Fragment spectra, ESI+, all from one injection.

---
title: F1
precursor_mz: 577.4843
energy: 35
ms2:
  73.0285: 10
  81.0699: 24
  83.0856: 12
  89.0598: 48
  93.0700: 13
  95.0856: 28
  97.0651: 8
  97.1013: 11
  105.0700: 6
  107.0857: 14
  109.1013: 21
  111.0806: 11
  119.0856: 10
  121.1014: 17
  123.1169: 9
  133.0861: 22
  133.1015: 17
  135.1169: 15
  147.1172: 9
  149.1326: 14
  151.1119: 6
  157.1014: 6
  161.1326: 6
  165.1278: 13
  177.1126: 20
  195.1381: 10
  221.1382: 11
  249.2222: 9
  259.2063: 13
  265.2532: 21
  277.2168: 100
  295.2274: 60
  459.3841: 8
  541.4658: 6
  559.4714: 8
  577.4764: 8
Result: The ion is C36H65O5+. A better scan would help confirm this. Confidence 0.96. Eluted at 4.6 min.
Assigned peaks: 577.4764 C36H65O5+ (precursor); 559.4714 C36H63O4+ loss of H2O; 459.3841 C30H51O3+ loss of C6H14O2; 295.2274 C18H31O3+; 277.2168 C18H29O2+; 265.2532 C18H33O+; 259.2063 C18H27O+; 249.2222 C17H29O+; 195.1381 C12H19O2+; 165.1278 C11H17O+; 161.1326 C12H17+; 157.1014 C12H13+; 151.1119 C10H15O+; 149.1326 C11H17+; 147.1172 C11H15+; 135.1169 C10H15+; 123.1169 C9H15+; 121.1014 C9H13+; 119.0856 C9H11+; 111.0806 C7H11O+; 109.1013 C8H13+; 107.0857 C8H11+; 105.0700 C8H9+; 97.1013 C7H13+; 97.0651 C6H9O+; 95.0856 C7H11+; 93.0700 C7H9+; 83.0856 C6H11+; 81.0699 C6H9+; 73.0285 C3H5O2+

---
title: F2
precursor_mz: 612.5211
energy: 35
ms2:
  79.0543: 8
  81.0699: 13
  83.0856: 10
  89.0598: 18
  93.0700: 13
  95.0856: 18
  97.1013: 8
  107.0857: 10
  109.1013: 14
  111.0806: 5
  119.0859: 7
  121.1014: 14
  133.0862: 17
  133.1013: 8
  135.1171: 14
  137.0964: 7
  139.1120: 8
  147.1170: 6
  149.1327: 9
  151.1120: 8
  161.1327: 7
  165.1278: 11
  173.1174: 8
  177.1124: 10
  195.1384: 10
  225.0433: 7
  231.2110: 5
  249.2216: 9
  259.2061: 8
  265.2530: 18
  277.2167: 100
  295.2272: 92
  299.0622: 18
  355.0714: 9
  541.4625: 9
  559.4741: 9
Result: Likely formula C36H66O6 ([M+NH4]+, ion C36H70NO6+). Confidence 0.86. Eluted at 4.6 min.
Assigned peaks: 559.4741 C36H63O4+ loss of 2 H2O + NH3; 541.4625 C36H61O3+ loss of H9NO3; 295.2272 C18H31O3+; 277.2167 C18H29O2+; 265.2530 C18H33O+; 259.2061 C18H27O+; 249.2216 C17H29O+; 231.2110 C17H27+; 195.1384 C12H19O2+; 173.1174 C9H17O3+; 165.1278 C11H17O+; 161.1327 C12H17+; 151.1120 C10H15O+; 149.1327 C11H17+; 147.1170 C11H15+; 139.1120 C9H15O+; 137.0964 C9H13O+; 135.1171 C10H15+; 121.1014 C9H13+; 119.0859 C9H11+; 111.0806 C7H11O+; 109.1013 C8H13+; 107.0857 C8H11+; 97.1013 C7H13+; 95.0856 C7H11+; 93.0700 C7H9+; 83.0856 C6H11+; 81.0699 C6H9+; 79.0543 C6H7+

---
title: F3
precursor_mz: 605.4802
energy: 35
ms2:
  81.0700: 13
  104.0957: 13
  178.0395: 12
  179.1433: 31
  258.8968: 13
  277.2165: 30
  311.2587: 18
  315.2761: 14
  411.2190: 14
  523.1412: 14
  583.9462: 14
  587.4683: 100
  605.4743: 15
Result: Tentative composition C37H65O6+. Eluted at 4.6 min.
Assigned peaks: 605.4743 C37H65O6+ (precursor); 587.4683 C37H63O5+ loss of H2O; 311.2587 C19H35O3+; 277.2165 C18H29O2+; 179.1433 C12H19O+; 81.0700 C6H9+

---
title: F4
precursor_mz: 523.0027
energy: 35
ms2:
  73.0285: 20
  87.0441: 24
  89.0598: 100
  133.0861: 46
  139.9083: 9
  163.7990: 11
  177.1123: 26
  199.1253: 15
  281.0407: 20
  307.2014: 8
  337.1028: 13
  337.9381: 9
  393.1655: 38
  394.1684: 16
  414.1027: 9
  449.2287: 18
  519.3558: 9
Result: Low-mass fragments fit 89.0598 C4H9O2+, 87.0441 C4H7O2+, 73.0285 C3H5O2+. The spectrum may be mixed. Eluted at 4.6 min.

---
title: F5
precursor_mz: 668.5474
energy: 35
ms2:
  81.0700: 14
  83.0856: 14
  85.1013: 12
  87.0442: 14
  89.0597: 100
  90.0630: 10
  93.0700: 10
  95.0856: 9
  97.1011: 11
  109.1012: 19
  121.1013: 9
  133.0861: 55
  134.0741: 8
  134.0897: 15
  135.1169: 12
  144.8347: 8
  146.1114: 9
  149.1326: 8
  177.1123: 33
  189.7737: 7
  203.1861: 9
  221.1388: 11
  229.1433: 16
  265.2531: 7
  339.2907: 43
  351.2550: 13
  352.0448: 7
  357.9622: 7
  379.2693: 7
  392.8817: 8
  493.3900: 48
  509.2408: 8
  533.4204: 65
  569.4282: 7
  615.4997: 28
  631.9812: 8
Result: Likely formula C39H70O7 ([M+NH4]+, ion C39H74NO7+). A better scan would help confirm this. Confidence 0.76. The spectrum may be mixed. Eluted at 4.6 min.
Assigned peaks: 615.4997 C39H67O5+ loss of 2 H2O + NH3; 493.3900 C30H53O5+ loss of C9H21NO2; 379.2693 C19H39O7+; 351.2550 C24H33NO+•; 339.2907 C21H39O3+; 265.2531 C18H33O+; 229.1433 C12H21O4+; 149.1326 C11H17+; 135.1169 C10H15+; 121.1013 C9H13+; 109.1012 C8H13+; 97.1011 C7H13+; 95.0856 C7H11+; 93.0700 C7H9+; 87.0442 C4H7O2+; 85.1013 C6H13+; 83.0856 C6H11+; 81.0700 C6H9+

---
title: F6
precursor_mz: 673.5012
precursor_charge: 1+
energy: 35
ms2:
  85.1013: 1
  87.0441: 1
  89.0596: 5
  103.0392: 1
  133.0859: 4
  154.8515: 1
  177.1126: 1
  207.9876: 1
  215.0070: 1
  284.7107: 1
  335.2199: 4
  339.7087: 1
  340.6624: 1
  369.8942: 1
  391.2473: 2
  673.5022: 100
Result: Tentative composition C39H70NaO7+. Eluted at 4.6 min.
Assigned peaks: 673.5022 C39H70NaO7+ (precursor); 335.2199 C18H32NaO4+; 103.0392 C4H7O3+; 87.0441 C4H7O2+; 85.1013 C6H13+

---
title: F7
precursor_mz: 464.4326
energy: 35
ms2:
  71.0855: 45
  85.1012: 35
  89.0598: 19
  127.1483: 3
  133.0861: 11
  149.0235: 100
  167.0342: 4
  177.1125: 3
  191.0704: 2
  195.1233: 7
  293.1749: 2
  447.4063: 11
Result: The ion is C26H58NO5+. Likely class: Organooxygen compounds. A better scan would help confirm this. Confidence 0.97. The spectrum may be mixed. Eluted at 4.6 min.
Assigned peaks: 447.4063 C26H55O5+ loss of NH3; 195.1233 C8H19O5+; 85.1012 C6H13+; 71.0855 C5H11+

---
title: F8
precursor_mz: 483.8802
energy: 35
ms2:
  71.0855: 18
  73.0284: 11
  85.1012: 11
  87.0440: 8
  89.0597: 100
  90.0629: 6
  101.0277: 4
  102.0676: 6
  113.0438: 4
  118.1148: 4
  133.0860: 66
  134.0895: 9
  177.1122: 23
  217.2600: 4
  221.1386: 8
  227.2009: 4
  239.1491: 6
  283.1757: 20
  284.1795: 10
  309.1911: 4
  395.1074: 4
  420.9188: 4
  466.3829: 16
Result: Low-mass fragments fit 89.0597 C4H9O2+, 87.0440 C4H7O2+, 85.1012 C6H13+, 73.0284 C3H5O2+, 71.0855 C5H11+. The spectrum may be mixed. Eluted at 4.6 min.

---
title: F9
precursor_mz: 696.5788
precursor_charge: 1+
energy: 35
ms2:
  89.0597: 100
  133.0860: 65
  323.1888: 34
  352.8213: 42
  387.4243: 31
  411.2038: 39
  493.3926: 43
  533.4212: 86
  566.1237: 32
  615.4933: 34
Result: Tentative composition C41H78NO7+. Eluted at 4.7 min.

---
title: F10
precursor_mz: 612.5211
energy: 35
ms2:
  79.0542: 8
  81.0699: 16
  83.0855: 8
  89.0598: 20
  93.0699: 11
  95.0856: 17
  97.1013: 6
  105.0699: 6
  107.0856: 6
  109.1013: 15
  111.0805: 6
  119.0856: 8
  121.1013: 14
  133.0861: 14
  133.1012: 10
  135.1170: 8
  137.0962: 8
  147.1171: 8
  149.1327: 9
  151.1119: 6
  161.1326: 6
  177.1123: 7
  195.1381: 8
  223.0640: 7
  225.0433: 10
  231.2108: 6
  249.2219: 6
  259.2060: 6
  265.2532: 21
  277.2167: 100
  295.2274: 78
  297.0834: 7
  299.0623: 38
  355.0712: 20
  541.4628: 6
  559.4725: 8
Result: Tentative composition C36H70NO6+. Confidence 0.69. The spectrum may be mixed. Eluted at 4.6 min.
Assigned peaks: 559.4725 C36H63O4+ loss of 2 H2O + NH3; 541.4628 C36H61O3+ loss of H9NO3; 295.2274 C18H31O3+; 277.2167 C18H29O2+; 265.2532 C18H33O+; 259.2060 C18H27O+; 249.2219 C17H29O+; 231.2108 C17H27+; 195.1381 C12H19O2+; 161.1326 C12H17+; 151.1119 C10H15O+; 149.1327 C11H17+; 147.1171 C11H15+; 137.0962 C9H13O+; 135.1170 C10H15+; 121.1013 C9H13+; 119.0856 C9H11+; 111.0805 C7H11O+; 109.1013 C8H13+; 107.0856 C8H11+; 105.0699 C8H9+; 97.1013 C7H13+; 95.0856 C7H11+; 93.0699 C7H9+; 83.0855 C6H11+; 81.0699 C6H9+; 79.0542 C6H7+

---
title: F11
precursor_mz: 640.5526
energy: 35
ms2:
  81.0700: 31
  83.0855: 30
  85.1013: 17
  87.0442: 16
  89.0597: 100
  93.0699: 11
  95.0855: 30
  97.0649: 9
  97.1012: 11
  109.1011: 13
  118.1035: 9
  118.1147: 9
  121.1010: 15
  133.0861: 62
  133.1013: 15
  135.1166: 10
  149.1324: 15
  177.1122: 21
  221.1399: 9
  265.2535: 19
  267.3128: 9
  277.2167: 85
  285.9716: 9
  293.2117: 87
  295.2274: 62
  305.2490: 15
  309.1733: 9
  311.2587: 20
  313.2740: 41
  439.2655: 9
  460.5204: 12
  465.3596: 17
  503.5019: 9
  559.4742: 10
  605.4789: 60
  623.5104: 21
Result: Tentative composition C38H74NO6+. Confidence 0.65. Eluted at 4.6 min.
Assigned peaks: 559.4742 C36H63O4+ loss of C2H11NO2; 313.2740 C19H37O3+; 311.2587 C19H35O3+; 305.2490 C20H33O2+; 295.2274 C18H31O3+; 293.2117 C18H29O3+; 277.2167 C18H29O2+; 265.2535 C18H33O+; 149.1324 C11H17+; 135.1166 C10H15+; 121.1010 C9H13+; 109.1011 C8H13+; 97.1012 C7H13+; 97.0649 C6H9O+; 95.0855 C7H11+; 93.0699 C7H9+; 87.0442 C4H7O2+; 85.1013 C6H13+; 83.0855 C6H11+; 81.0700 C6H9+

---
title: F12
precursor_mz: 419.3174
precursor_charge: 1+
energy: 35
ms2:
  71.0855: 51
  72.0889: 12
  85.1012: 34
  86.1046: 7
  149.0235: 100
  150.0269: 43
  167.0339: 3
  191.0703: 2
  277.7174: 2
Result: Likely formula C26H42O4 ([M+H]+, ion C26H43O4+). Confidence 0.97. Eluted at 4.6 min.
Structure candidates for C26H42O4 [M+H]+, most likely first: 0.30 Diisononyl phthalate, CC(C)CCCCCCOC(=O)c1ccccc1C(=O)OCCCCCCC(C)C; 0.05 Bis(3,5,5-trimethylhexyl) phthalate, CC(CCOC(=O)c1ccccc1C(=O)OCCC(C)CC(C)(C)C)CC(C)(C)C; 0.03 bis(2,4-dimethylheptyl) benzene-1,2-dicarboxylate, CCCC(C)CC(C)COC(=O)c1ccccc1C(=O)OCC(C)CC(C)CCC; 0.62 none of these
Assigned peaks: 149.0235 C8H5O3+; 85.1012 C6H13+; 71.0855 C5H11+

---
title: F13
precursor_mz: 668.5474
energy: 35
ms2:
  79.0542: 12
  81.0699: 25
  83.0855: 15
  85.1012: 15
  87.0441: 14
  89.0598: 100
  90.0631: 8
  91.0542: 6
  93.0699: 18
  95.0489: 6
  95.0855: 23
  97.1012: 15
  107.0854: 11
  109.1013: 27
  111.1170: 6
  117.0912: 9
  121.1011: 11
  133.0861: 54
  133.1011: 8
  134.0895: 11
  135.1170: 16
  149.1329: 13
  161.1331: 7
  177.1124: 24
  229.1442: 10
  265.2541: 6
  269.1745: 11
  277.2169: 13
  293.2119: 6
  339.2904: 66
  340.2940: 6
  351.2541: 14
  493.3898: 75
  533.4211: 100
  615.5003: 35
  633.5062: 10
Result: Likely formula C39H70O7 ([M+NH4]+, ion C39H74NO7+). A better scan would help confirm this. Confidence 0.76. The spectrum may be mixed. Eluted at 4.6 min.
Assigned peaks: 615.5003 C39H67O5+ loss of 2 H2O + NH3; 493.3898 C30H53O5+ loss of C9H21NO2; 351.2541 C21H35O4+; 339.2904 C21H39O3+; 293.2119 C18H29O3+; 277.2169 C18H29O2+; 269.1745 C15H25O4+; 229.1442 C12H21O4+; 161.1331 C12H17+; 149.1329 C11H17+; 135.1170 C10H15+; 121.1011 C9H13+; 117.0912 C6H13O2+; 111.1170 C8H15+; 109.1013 C8H13+; 107.0854 C8H11+; 97.1012 C7H13+; 95.0855 C7H11+; 95.0489 C6H7O+; 93.0699 C7H9+; 91.0542 C7H7+; 87.0441 C4H7O2+; 85.1012 C6H13+; 83.0855 C6H11+; 81.0699 C6H9+; 79.0542 C6H7+

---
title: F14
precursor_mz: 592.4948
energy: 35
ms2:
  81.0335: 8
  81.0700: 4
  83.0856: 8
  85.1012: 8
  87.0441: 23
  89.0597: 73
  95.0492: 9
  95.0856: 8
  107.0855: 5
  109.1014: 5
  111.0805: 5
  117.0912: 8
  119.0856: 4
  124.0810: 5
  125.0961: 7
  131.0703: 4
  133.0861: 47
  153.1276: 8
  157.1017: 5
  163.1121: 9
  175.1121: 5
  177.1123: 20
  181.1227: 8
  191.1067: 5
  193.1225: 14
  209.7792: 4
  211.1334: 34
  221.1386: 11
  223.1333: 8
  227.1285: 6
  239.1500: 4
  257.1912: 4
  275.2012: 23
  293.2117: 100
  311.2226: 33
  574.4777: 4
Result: Tentative composition C36H66NO5+. Confidence 0.82. The spectrum may be mixed. Eluted at 4.6 min.
Assigned peaks: 311.2226 C18H31O4+; 293.2117 C18H29O3+; 275.2012 C18H27O2+; 257.1912 C18H25O+; 227.1285 C12H19O4+; 223.1333 C13H19O3+; 211.1334 C12H19O3+; 193.1225 C12H17O2+; 191.1067 C12H15O2+; 181.1227 C11H17O2+; 175.1121 C12H15O+; 163.1121 C11H15O+; 157.1017 C12H13+; 153.1276 C10H17O+; 131.0703 C6H11O3+; 125.0961 C8H13O+; 117.0912 C6H13O2+; 111.0805 C7H11O+; 109.1014 C8H13+; 107.0855 C8H11+; 95.0856 C7H11+; 95.0492 C6H7O+; 87.0441 C4H7O2+; 85.1012 C6H13+; 83.0856 C6H11+; 81.0335 C5H5O+

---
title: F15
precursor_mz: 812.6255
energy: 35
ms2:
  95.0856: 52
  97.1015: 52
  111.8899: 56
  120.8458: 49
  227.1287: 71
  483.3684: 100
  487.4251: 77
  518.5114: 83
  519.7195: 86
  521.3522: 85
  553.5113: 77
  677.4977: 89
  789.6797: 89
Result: Tentative composition C46H86NO10+. A better scan would help confirm this. Eluted at 4.6 min.

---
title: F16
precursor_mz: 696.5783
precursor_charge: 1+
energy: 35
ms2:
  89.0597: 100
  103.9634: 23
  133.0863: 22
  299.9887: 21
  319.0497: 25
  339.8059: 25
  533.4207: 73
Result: Tentative composition C41H78NO7+. A better scan would help confirm this. Eluted at 4.6 min.

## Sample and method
Acquired on: Obitrap ID-X Tribrid
Method: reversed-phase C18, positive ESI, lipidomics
Run type: pooled QC
This injection: material: Bone
Study: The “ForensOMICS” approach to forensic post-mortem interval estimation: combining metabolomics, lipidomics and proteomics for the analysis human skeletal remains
